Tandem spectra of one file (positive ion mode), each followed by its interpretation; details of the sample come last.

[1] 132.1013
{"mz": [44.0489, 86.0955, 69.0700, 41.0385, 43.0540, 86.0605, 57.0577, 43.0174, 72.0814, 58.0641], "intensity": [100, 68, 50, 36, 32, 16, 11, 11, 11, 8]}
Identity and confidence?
Tentatively Leucine, CC(C)CC(N)C(=O)O or a related isomer (C6H13NO2, [M+H]+). Likely class: Carboxylic acids and derivatives. Eluted at 0.6 min.
Peaks: 41.0385: C3H5+ (C3H9NO2 lost); 43.0174: C2H3O+ (C4H11NO lost); 43.0540: C3H7+ (C3H7NO2 lost); 44.0489: C2H6N+ (C4H8O2 lost); 58.0641: C3H8N+ (C3H6O2 lost); 69.0700: C5H9+ (CH5NO2 lost); 72.0814: C4H10N+ (C2H4O2 lost); 86.0605: C4H8NO+ (C2H6O lost); 86.0955: C5H12N+ (CH2O2 lost)
Candidates for C6H13NO2 [M+H]+, with the chance of each: Leucine, CC(C)CC(N)C(=O)O (0.63); Isoleucine, CCC(C)C(N)C(=O)O (0.13); not listed (0.24)

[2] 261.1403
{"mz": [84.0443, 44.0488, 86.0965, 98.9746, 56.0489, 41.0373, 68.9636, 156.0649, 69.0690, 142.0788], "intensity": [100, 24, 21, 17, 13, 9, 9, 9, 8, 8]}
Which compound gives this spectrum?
Low-mass fragments fit 86.0965 C5H12N+, 69.0690 C5H9+, 56.0489 C3H6N+, 44.0488 C2H6N+, 41.0373 C3H5+. Commonly read as 86.0965 (leucine or isoleucine immonium), though other structures fit. Eluted at 0.7 min.

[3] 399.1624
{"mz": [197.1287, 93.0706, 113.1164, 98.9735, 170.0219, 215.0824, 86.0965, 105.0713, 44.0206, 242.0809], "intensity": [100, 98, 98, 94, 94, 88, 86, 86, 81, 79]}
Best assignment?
Low-mass fragments fit 93.0706 C7H9+, 86.0965 C5H12N+. Commonly read as 86.0965 (leucine or isoleucine immonium), though other structures fit. Eluted at 1.3 min.

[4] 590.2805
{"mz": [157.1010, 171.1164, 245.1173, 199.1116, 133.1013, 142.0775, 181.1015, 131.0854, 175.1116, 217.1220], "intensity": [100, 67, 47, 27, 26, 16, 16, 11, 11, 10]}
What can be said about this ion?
Likely formula C27H40O13 ([M+NH4]+, ion C27H44NO13+). Eluted at 1.5 min.
Peaks: 131.0854: C10H11+; 133.1013: C10H13+; 142.0775: C11H10+•; 157.1010: C12H13+; 171.1164: C13H15+; 175.1116: C12H15O+; 181.1015: C14H13+; 199.1116: C14H15O+; 217.1220: C14H17O2+; 245.1173: C15H17O3+

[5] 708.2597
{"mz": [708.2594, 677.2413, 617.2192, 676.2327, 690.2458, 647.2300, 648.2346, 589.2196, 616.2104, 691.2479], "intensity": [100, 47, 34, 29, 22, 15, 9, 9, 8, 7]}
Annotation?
Tentative formulas, best first: C33H40F2N3O12+ 0.74; C32H42N3O15+ 0.25. Top candidate: [M+H]+ of C33H39F2N3O12. Under C33H40F2N3O12+: main product ions: 690.2458 C33H38F2N3O11+, 676.2327 C32H36F2N3O11+, 648.2346 C31H36F2N3O10+, 617.2192 C32H35F2O10+. Losses from the precursor: H2O to 690.2458, CH4O to 676.2327, C2H4O2 to 648.2346. Eluted at 1.6 min.

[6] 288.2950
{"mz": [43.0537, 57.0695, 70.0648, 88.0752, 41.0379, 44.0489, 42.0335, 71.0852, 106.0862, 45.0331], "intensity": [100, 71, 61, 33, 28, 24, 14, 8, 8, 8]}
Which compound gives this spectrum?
Low-mass fragments fit 88.0752 C4H10NO+, 71.0852 C5H11+, 70.0648 C4H8N+, 57.0695 C4H9+, 45.0331 C2H5O+, 44.0489 C2H6N+, 43.0537 C3H7+, 42.0335 C2H4N+, 41.0379 C3H5+. Commonly read as 70.0648 (proline immonium), though other structures fit. Eluted at 1.6 min.

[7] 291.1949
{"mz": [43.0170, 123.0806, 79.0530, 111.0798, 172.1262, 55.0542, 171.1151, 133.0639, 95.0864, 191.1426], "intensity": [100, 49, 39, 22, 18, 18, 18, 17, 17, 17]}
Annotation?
Best ion formula, uncertain: C18H27O3+. Eluted at 1.9 min.
Peaks: 43.0170: C2H3O+; 55.0542: C4H7+; 79.0530: C6H7+; 95.0864: C7H11+; 111.0798: C7H11O+; 123.0806: C8H11O+; 133.0639: C9H9O+; 191.1426: C13H19O+
Candidates for C18H26O3 [M+H]+, with the chance of each: oxabolone, CC12CCC3C4CCC(=O)C(O)=C4CCC3C1CCC2O (0.26); not listed (0.74)

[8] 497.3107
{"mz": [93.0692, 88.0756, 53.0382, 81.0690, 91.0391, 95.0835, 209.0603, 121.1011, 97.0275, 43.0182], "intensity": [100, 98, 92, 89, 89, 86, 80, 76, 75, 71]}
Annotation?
Low-mass fragments fit 121.1011 C9H13+, 93.0692 C7H9+, 91.0391 C3H7O3+, 88.0756 C4H10NO+, 53.0382 C4H5+, 43.0182 C2H3O+. Eluted at 2.0 min.

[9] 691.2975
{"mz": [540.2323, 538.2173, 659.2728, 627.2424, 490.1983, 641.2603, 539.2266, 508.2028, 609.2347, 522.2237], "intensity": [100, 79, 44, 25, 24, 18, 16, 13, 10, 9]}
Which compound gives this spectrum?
Likely formula C36H42N4O10 ([M+H]+, ion C36H43N4O10+). Likely class: Tetrapyrroles and derivatives. Eluted at 2.1 min.
Peaks: 490.1983: C27H28N3O6+; 540.2323: C28H34N3O8+; 609.2347: C34H33N4O7+ (C2H10O3 lost); 627.2424: C34H35N4O8+ (C2H8O2 lost); 641.2603: C35H37N4O8+ (CH6O2 lost); 659.2728: C35H39N4O9+ (CH4O lost)
Candidates for C36H42N4O10 [M+H]+, with the chance of each: COC(=O)CCC1C(=C2c3[nH]c(Cc4[nH]c(C=O)c(C)c4CCO)c(C)c3C(=O)C2C(=O)OC)N=C(C=C2NC(=O)C(C(O)CO)=C2C)C1C (in silico) (0.17); not listed (0.83)

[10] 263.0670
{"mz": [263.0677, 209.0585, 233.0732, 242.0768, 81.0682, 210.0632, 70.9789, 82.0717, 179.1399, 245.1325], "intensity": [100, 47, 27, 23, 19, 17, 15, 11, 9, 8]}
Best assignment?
Best ion formula, uncertain: C15H12NaO3+. This scan alone may not settle the call. Eluted at 2.2 min.

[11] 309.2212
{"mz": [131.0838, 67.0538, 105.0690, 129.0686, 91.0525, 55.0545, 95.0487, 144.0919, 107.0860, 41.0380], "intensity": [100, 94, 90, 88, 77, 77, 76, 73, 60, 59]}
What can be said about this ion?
Best ion formula, uncertain: C22H29O+. This scan alone may not settle the call. Eluted at 3.0 min.
Peaks: 41.0380: C3H5+; 55.0545: C4H7+; 67.0538: C5H7+; 95.0487: C6H7O+; 105.0690: C8H9+; 107.0860: C8H11+; 129.0686: C10H9+; 144.0919: C11H12+•
Candidates, with the chance of each: CC(C=CC=C(C)C=CC1C(C)=CC(O)CC1(C)C)=CC=CC=O as [M+H-H2O]+ (0.15); CC(C=CC=C(C)C=CC=CC1=C(C)C=CCC1(C)C)=CC=O as [M+H]+ (0.09); 2,6,11,15-tetramethyloctadeca-2,4,6,8,10,12,14,16-octaenal, CC=CC(C)=CC=CC(C)=CC=CC=C(C)C=CC=C(C)C=O as [M+H]+ (0.03); not listed (0.73)

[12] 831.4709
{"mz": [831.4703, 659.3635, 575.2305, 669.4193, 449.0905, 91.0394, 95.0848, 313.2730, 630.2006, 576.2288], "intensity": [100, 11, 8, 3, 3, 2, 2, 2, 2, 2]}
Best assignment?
Losses from the precursor: C6H10O5 to 669.4193. Low-mass fragments fit 95.0848 C7H11+, 91.0394 C3H7O3+. Eluted at 3.3 min.

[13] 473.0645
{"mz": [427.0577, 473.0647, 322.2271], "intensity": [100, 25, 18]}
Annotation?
Tentative formulas, best first: C21H17N2O9S+ 0.50. Losses from the precursor: CH2O2 to 427.0577. Eluted at 3.5 min.

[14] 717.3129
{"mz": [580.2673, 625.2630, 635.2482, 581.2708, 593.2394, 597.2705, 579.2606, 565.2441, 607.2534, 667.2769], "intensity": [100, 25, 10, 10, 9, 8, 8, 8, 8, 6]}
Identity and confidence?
Best ion formula, uncertain: C38H45N4O10+. This scan alone may not settle the call. Eluted at 3.5 min.
Peaks: 625.2630: C35H37N4O7+ (C3H8O3 lost); 635.2482: C36H35N4O7+ (C2H10O3 lost); 667.2769: C37H39N4O8+ (CH6O2 lost)
Candidates for C38H44N4O10 [M+H]+, with the chance of each: COC(=O)CCc1c(CC(=O)OC)c2cc3nc(cc4nc(cc5[nH]c(cc1[nH]2)c(CCC(=O)OC)c5CC(=O)OC)C(C)(O)C4(C)O)C(C)=C3C (0.15); COC(=O)CCc1c(CC(=O)OC)c2cc3nc(cc4[nH]c(cc5nc(cc1[nH]2)C(O)(CCC(=O)OC)C5(O)CC(=O)OC)c(C)c4C)C(C)=C3C (0.06); not listed (0.79)

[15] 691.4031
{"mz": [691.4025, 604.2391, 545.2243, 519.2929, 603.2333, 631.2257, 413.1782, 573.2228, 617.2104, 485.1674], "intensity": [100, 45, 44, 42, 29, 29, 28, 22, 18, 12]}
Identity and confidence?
Unassigned. Eluted at 3.6 min.

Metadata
Organism or sample type: Thapsia garganica
Preparation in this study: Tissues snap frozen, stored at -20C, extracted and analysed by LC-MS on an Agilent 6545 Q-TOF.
Study: Thapsia Chemical Defense
Tags: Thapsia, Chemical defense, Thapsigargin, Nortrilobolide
